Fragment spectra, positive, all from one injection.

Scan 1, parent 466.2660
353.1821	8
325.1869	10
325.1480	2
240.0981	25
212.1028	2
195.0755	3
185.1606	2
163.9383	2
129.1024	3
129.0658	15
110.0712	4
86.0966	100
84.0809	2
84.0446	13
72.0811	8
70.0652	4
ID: Candidate ion formulas, none certain: C22H36N5O6+ (score 0.20, explains 85%). Low-mass fragments fit 129.0658 C5H9N2O2+, 86.0966 C5H12N+, 84.0446 C4H6NO+, 72.0811 C4H10N+. Often a marker: 86.0966 (leucine or isoleucine immonium); isomers are possible. Eluted at 213 s.

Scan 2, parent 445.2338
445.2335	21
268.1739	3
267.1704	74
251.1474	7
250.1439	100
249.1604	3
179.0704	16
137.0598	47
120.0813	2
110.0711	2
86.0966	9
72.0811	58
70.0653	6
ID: Tentatively JBIR-94, COc1cc(CCC(=O)NCCCCNC(=O)CCc2ccc(O)c(OC)c2)ccc1O (C24H32N2O6, [M+H]+). Estimated probability 0.70. Eluted at 199 s.
Fragment ions: 70.0653: C4H8N+ | 72.0811: C4H10N+ | 86.0966: C5H12N+ | 137.0598: C8H9O2+ | 179.0704: C10H11O3+ | 250.1439: C14H20NO3+ | 267.1704: C14H23N2O3+ | 445.2335: precursor
Possible structures for C24H32N2O6 [M+H]+ (probability): JBIR-94, COc1cc(CCC(=O)NCCCCNC(=O)CCc2ccc(O)c(OC)c2)ccc1O 0.70 | other 0.30

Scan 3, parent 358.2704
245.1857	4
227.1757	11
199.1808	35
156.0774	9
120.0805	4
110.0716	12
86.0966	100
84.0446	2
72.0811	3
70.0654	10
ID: Ion C18H36N3O4+, likely [M+H]+ of C18H35N3O4; structure open. Estimated probability 0.97. Eluted at 181 s.
Fragment ions: 70.0654: C4H8N+ | 86.0966: C5H12N+ | 110.0716: C5H8N3+ | 120.0805: C8H10N+ | 156.0774: C6H10N3O2+ | 199.1808: C11H23N2O+ | 227.1757: C12H23N2O2+ | 245.1857: C12H25N2O3+
Possible structures for C18H35N3O4 [M+H]+ (probability): Leu-leu-leu, CC(C)CC(N)C(=O)NC(CC(C)C)C(=O)NC(CC(C)C)C(=O)O 0.15 | Ile-Ile-Ile, CCC(C)C(N)C(=O)NC(C(=O)NC(C(=O)O)C(C)CC)C(C)CC 0.04 | other 0.81

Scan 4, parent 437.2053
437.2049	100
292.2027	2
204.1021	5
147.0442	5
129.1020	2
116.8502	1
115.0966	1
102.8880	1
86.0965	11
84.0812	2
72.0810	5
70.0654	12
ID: Ion C23H30N2NaO5+, likely [M+Na]+ of C23H30N2O5; structure open. Another ion of the same compound would help confirm this. Estimated probability 0.88. Eluted at 195 s.
Fragment ions: 70.0654: C4H8N+ | 72.0810: C4H10N+ | 84.0812: C5H10N+ | 86.0965: C5H12N+ | 129.1020: C6H13N2O+ | 147.0442: C9H7O2+ | 204.1021: C12H14NO2+ | 292.2027: C19H27NNa+ | 437.2049: precursor

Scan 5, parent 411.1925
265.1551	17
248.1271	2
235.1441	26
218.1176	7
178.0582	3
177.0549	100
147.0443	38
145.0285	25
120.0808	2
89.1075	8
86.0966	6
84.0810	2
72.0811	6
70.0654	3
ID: Likely COc1cc(C=CC(=O)NCCCCNC(=O)C=Cc2ccc(O)cc2)ccc1O (C23H26N2O5, [M+H]+). Estimated probability 0.72. Eluted at 204 s.
Fragment ions: 72.0811: C4H10N+ | 86.0966: C5H12N+ | 89.1075: C4H13N2+ | 145.0285: C9H5O2+ | 147.0443: C9H7O2+ coumaroyl acylium | 177.0549: C10H9O3+ feruloyl acylium | 218.1176: C13H16NO2+ from *CCCCNC(=O)C=Cc1ccc(O)cc1 | 235.1441: C13H19N2O2+ from *NCCCCNC(=O)C=Cc1ccc(O)cc1 | 265.1551: C14H21N2O3+
Possible structures for C23H26N2O5 [M+H]+ (probability): COc1cc(C=CC(=O)NCCCCNC(=O)C=Cc2ccc(O)cc2)ccc1O 0.72 | Coumaroyl feruloylputrescine, COc1cc(C=CC(=O)N(CCCCN)C(=O)C=Cc2ccc(O)cc2)ccc1O 0.04 | other 0.24

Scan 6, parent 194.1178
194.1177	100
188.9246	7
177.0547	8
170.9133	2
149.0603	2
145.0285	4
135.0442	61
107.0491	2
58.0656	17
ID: Tentatively (4-carboxyphenyl)methyl-trimethylazanium, C[N+](C)(C)Cc1ccc(C(=O)O)cc1 (C11H16NO2, [M]+). A better scan would help confirm this. Estimated probability 0.62. Eluted at 182 s.
Fragment ions: 58.0656: C3H8N+ | 135.0442: C8H7O2+ (loss of C3H9N) | 194.1177: precursor
Possible structures for C11H16NO2 [M]+ (probability): (4-carboxyphenyl)methyl-trimethylazanium, C[N+](C)(C)Cc1ccc(C(=O)O)cc1 0.62 | (3-carboxyphenyl)methyl-trimethylazanium, C[N+](C)(C)Cc1cccc(C(=O)O)c1 0.03 | other 0.35

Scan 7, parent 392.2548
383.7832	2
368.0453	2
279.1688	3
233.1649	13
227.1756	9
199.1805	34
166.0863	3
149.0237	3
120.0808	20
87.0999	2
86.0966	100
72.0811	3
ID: [M+H]+ of C21H33N3O4; a weak lead is Leu-Leu-Phe, CC(C)CC(N)C(=O)NC(CC(C)C)C(=O)NC(Cc1ccccc1)C(=O)O or something close to it. Class: Polypeptides. Estimated probability 0.52. Eluted at 200 s.
Fragment ions: 86.0966: C5H12N+ | 120.0808: C8H10N+ | 199.1805: C11H23N2O+ | 227.1756: C12H23N2O2+ | 233.1649: C14H21N2O+
Possible structures for C21H33N3O4 [M+H]+ (probability): Leu-Leu-Phe, CC(C)CC(N)C(=O)NC(CC(C)C)C(=O)NC(Cc1ccccc1)C(=O)O 0.21 | Ile-Leu-Phe, CCC(C)C(N)C(=O)NC(CC(C)C)C(=O)NC(Cc1ccccc1)C(=O)O 0.05 | Leu-Ile-Phe, CCC(C)C(NC(=O)C(N)CC(C)C)C(=O)NC(Cc1ccccc1)C(=O)O 0.05 | Ile-Ile-Phe, CCC(C)C(N)C(=O)NC(C(=O)NC(Cc1ccccc1)C(=O)O)C(C)CC 0.04 | other 0.65

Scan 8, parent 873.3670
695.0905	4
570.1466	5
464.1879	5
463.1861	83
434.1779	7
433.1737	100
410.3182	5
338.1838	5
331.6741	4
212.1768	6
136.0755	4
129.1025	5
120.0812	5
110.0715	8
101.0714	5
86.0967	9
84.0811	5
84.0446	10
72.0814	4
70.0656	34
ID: Low-mass fragments fit 129.1025 C6H13N2O+, 110.0715 C5H8N3+, 101.0714 C4H9N2O+, 86.0967 C5H12N+, 84.0811 C5H10N+, 84.0446 C4H6NO+, 70.0656 C4H8N+. Often a marker: 70.0656 (proline immonium); isomers are possible. Eluted at 221 s.

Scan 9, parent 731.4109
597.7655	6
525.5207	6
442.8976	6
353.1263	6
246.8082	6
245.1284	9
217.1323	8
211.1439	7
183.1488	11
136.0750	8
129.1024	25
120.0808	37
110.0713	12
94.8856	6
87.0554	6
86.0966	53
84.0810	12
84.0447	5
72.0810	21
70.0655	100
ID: [M+H]+ of C35H54N8O9; a weak lead is CC(C)CC(N)C(=O)N1CCCC1C(=O)NC(Cc1ccccc1)C(=O)NC(CC(N)=O)C(=O)NC(CCC(N)=O)C(=O)NC(CC(C)C)C(=O)O or something close to it. Class: Polypeptides. Estimated probability 0.52. Eluted at 200 s.
Fragment ions: 70.0655: C4H8N+ | 72.0810: C4H10N+ | 84.0447: C4H6NO+ | 84.0810: C5H10N+ | 86.0966: C5H12N+ | 87.0554: C3H7N2O+ | 110.0713: C5H8N3+ | 120.0808: C8H10N+ | 129.1024: C6H13N2O+ | 136.0750: C8H10NO+ | 183.1488: C10H19N2O+ | 211.1439: C11H19N2O2+ | 245.1284: C14H17N2O2+
Possible structures for C35H54N8O9 [M+H]+ (probability): CC(C)CC(N)C(=O)N1CCCC1C(=O)NC(Cc1ccccc1)C(=O)NC(CC(N)=O)C(=O)NC(CCC(N)=O)C(=O)NC(CC(C)C)C(=O)O 0.27 | other 0.73

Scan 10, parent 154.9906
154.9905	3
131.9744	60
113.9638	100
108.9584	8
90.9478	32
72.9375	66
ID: Likely inorganic or metal-containing ion. Estimated probability 0.80. Eluted at 188 s.

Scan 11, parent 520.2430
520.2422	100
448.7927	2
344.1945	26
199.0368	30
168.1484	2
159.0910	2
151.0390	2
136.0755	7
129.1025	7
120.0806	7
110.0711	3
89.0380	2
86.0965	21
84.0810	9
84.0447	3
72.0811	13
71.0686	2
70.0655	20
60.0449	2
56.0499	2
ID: Ion C27H35N3NaO6+, likely [M+Na]+ of C27H35N3O6; structure open. Estimated probability 0.72. Eluted at 178 s.
Fragment ions: 56.0499: C3H6N+ | 60.0449: C2H6NO+ | 70.0655: C4H8N+ | 72.0811: C4H10N+ | 84.0447: C4H6NO+ | 84.0810: C5H10N+ | 86.0965: C5H12N+ | 89.0380: C7H5+ | 110.0711: C5H8N3+ | 120.0806: C8H10N+ | 129.1025: C6H13N2O+ | 136.0755: C8H10NO+ | 151.0390: C8H7O3+ | 159.0910: C10H11N2+ | 199.0368: C10H8NaO3+ | 344.1945: C17H27N3NaO3+ | 520.2422: precursor
Possible structures for C27H35N3O6 [M+Na]+ (probability): COc1cc(C=CC(=O)NCCCN(CCCCN)C(=O)C=Cc2ccc(O)c(OC)c2)ccc1O 0.07 | COc1cc(C=CC(=O)NCCCCN(CCCN)C(=O)C=Cc2ccc(O)c(OC)c2)ccc1O 0.04 | Di-feruloyl-spermidine, COc1cc(C=CC(=O)NCCCCNCCCNC(=O)C=Cc2ccc(O)c(OC)c2)ccc1O 0.04 | other 0.85

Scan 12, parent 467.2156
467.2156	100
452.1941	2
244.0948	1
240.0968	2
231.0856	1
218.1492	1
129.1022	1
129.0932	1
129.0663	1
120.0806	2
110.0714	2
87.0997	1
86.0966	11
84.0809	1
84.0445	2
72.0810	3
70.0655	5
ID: Tentatively JBIR-94, COc1cc(CCC(=O)NCCCCNC(=O)CCc2ccc(O)c(OC)c2)ccc1O (C24H32N2O6, [M+Na]+). Another ion of the same compound would help confirm this. Estimated probability 0.56. Eluted at 199 s.
Fragment ions: 70.0655: C4H8N+ | 72.0810: C4H10N+ | 84.0445: C4H6NO+ | 84.0809: C5H10N+ | 86.0966: C5H12N+ | 120.0806: C8H10N+ | 129.0663: C5H9N2O2+ | 129.1022: C6H13N2O+ | 231.0856: C10H15O6+ | 244.0948: C12H15NNaO3+ | 452.1941: C23H29N2NaO6+• | 467.2156: precursor

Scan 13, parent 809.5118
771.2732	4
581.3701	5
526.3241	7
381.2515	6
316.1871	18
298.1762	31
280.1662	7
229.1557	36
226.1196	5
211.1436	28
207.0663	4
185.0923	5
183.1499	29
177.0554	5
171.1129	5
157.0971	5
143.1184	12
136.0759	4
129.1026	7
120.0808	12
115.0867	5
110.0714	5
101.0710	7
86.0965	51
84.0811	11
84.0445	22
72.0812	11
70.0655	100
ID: [M+H]+ of C39H68N8O10; a weak lead is CCC(C)C(NC(=O)C(N)CO)C(=O)NC(C(=O)N1CCCC1C(=O)NCC(=O)NC(CC(C)C)C(=O)N1CCCC1C(=O)NC(CC(C)C)C(=O)O)C(C)CC or something close to it. Estimated probability 0.51. Eluted at 236 s.
Fragment ions: 70.0655: C4H8N+ | 72.0812: C4H10N+ | 84.0445: C4H6NO+ | 84.0811: C5H10N+ | 86.0965: C5H12N+ | 101.0710: C4H9N2O+ | 110.0714: C5H8N3+ | 115.0867: C5H11N2O+ | 120.0808: C8H10N+ | 129.1026: C6H13N2O+ | 136.0759: C8H10NO+ | 143.1184: C7H15N2O+ | 157.0971: C7H13N2O2+ | 171.1129: C8H15N2O2+ | 177.0554: C10H9O3+ | 183.1499: C10H19N2O+ | 185.0923: C8H13N2O3+ | 211.1436: C11H19N2O2+ | 226.1196: C10H16N3O3+ | 229.1557: C11H21N2O3+ | 280.1662: C14H22N3O3+ | 298.1762: C14H24N3O4+ | 526.3241: C25H44N5O7+ | 581.3701: C32H53O9+

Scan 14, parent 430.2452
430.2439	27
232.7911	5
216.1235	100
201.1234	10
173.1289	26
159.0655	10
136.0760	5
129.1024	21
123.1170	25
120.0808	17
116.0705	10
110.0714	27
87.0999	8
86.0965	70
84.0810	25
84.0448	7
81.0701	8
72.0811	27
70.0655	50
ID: Tentative composition C21H36NO8+. Estimated probability 0.58. Eluted at 183 s.
Fragment ions: 70.0655: C4H8N+ | 72.0811: C4H10N+ | 81.0701: C6H9+ | 84.0448: C4H6NO+ | 84.0810: C5H10N+ | 86.0965: C5H12N+ | 116.0705: C5H10NO2+ | 120.0808: C8H10N+ | 123.1170: C9H15+ | 136.0760: C8H10NO+ | 159.0655: C7H11O4+ | 216.1235: C10H18NO4+ | 430.2439: precursor
Possible structures for C21H35NO8 [M+H]+ (probability): CC1(C)CC(OC(=O)CCCC(=O)O)CC(C)(C)N1CCOC(=O)CCCC(=O)O (in silico) 0.14 | other 0.86

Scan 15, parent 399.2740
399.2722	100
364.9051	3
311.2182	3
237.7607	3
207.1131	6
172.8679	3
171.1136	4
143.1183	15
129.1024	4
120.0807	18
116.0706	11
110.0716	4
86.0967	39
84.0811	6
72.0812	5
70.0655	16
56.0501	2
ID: Low-mass fragments fit 143.1183 C7H15N2O+, 129.1024 C6H13N2O+, 120.0807 C8H10N+, 116.0706 C5H10NO2+, 86.0967 C5H12N+, 84.0811 C5H10N+, 72.0812 C4H10N+, 70.0655 C4H8N+, 56.0501 C3H6N+. Often a marker: 120.0807 (phenylalanine immonium), 86.0967 (leucine or isoleucine immonium), 70.0655 (proline immonium); isomers are possible. Eluted at 184 s.

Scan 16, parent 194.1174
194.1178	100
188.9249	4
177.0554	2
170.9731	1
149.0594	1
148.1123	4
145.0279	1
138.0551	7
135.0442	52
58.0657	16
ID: Tentatively (4-carboxyphenyl)methyl-trimethylazanium, C[N+](C)(C)Cc1ccc(C(=O)O)cc1 (C11H16NO2, [M]+). Estimated probability 0.55. Eluted at 212 s.
Fragment ions: 58.0657: C3H8N+ | 135.0442: C8H7O2+ (loss of C3H9N) | 138.0551: C7H8NO2+ (loss of C4H8) | 148.1123: C10H14N+ (loss of CH2O2) | 194.1178: precursor
Possible structures for C11H16NO2 [M]+ (probability): (4-carboxyphenyl)methyl-trimethylazanium, C[N+](C)(C)Cc1ccc(C(=O)O)cc1 0.55 | (3-carboxyphenyl)methyl-trimethylazanium, C[N+](C)(C)Cc1cccc(C(=O)O)c1 0.06 | other 0.39

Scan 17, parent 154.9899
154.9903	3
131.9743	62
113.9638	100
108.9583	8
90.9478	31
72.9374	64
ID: Likely inorganic or metal-containing ion. Estimated probability 0.80. Eluted at 233 s.

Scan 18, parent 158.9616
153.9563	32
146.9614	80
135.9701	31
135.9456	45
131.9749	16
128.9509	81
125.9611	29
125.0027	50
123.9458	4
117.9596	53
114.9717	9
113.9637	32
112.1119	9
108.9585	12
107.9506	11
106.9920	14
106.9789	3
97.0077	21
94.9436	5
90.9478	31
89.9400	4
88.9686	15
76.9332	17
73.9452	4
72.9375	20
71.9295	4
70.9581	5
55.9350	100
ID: Likely inorganic or metal-containing ion. Estimated probability 0.80. Eluted at 185 s.

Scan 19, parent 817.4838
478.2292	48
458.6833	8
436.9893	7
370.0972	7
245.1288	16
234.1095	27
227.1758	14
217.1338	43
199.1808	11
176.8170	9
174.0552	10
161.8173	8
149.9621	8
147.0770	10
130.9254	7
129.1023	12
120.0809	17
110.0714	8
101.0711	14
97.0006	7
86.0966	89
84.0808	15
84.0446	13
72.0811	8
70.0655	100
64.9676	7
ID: Tentative composition C40H65N8O10+. Estimated probability 0.66. Eluted at 217 s.
Fragment ions: 70.0655: C4H8N+ | 72.0811: C4H10N+ | 84.0446: C4H6NO+ | 84.0808: C5H10N+ | 86.0966: C5H12N+ | 101.0711: C4H9N2O+ | 110.0714: C5H8N3+ | 120.0809: C8H10N+ | 129.1023: C6H13N2O+ | 147.0770: C5H11N2O3+ | 174.0552: C10H8NO2+ | 199.1808: C11H23N2O+ | 217.1338: C13H17N2O+ | 227.1758: C12H23N2O2+ | 245.1288: C14H17N2O2+ | 478.2292: C22H32N5O7+

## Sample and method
Sample origin: Mus musculus
Acquired on: Q Exactive
This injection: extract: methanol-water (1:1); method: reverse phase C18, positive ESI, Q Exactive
Project: ABX 3D Mouse Plates 1-16
